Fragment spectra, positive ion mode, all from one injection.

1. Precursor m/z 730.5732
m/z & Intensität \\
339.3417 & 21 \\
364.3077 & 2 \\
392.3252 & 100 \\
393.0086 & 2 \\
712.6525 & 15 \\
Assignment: Ion formula probably C41H81NO7P+. A better scan would help confirm this. Retention 23.0 min.

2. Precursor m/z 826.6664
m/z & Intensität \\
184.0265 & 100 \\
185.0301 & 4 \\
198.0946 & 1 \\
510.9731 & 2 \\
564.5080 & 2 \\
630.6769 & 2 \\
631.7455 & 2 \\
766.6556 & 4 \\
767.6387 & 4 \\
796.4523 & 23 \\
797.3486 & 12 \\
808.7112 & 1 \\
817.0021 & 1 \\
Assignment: Ion formula probably C48H93NO7P+. A better scan would help confirm this. Much of the strong signal is not assigned to this ion. Retention 23.2 min.

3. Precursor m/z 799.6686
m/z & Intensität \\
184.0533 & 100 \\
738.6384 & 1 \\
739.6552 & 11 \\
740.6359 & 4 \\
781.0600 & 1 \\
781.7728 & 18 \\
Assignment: Ion formula probably C46H92N2O6P+. A better scan would help confirm this. Retention 23.1 min.

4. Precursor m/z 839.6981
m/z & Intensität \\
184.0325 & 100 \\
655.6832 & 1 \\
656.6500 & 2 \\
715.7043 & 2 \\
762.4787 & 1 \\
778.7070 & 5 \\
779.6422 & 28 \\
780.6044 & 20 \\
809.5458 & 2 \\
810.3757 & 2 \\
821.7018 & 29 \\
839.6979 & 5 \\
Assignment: Ion formula probably C49H96N2O6P+. A better scan would help confirm this. Retention 23.4 min.

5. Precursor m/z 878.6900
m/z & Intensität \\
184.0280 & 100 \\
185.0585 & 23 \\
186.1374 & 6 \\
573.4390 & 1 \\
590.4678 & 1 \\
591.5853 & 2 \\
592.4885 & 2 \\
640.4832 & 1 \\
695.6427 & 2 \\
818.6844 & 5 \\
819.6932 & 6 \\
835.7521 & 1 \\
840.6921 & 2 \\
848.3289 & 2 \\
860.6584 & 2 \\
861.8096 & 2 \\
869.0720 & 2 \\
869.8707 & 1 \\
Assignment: Ion formula probably C52H95NO7P+. The selected precursor is its M+2 isotope peak. Estimated probability 0.58. Retention 23.1 min.

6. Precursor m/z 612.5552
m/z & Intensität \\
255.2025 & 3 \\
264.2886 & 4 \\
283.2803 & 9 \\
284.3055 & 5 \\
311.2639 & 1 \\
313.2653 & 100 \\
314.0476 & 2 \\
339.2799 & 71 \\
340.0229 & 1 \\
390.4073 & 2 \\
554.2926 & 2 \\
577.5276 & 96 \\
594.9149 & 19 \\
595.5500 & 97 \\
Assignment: Composition C37H74NO5+; not identified further. Retention 23.4 min.

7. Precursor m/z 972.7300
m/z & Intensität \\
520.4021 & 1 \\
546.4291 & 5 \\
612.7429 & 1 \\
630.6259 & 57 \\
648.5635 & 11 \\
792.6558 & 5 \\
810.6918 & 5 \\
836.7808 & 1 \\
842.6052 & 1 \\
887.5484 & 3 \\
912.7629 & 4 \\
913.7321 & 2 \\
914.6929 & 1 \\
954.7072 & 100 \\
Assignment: Ion formula probably C54H102NO13+. A better scan would help confirm this. Retention 23.1 min.

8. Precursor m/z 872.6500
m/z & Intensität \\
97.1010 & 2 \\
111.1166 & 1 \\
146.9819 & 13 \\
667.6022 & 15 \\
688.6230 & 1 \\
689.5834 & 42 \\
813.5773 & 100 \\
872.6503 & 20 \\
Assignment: Ion C50H92NNaO7P+, likely [M+Na]+ of C50H92NO7P; structure open. Class: Glycerophospholipids. Estimated probability 0.97. Retention 23.0 min.
Peak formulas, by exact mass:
872.6503 = precursor
813.5773 = C47H83NaO7P+ (C3H9N lost)
146.9819 = C2H5NaO4P+

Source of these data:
Source: Homo sapiens
MS platform: LTQ Velos ETD
Method: LC-MS/MS lipidomics, positive mode
Material: blood plasma
Data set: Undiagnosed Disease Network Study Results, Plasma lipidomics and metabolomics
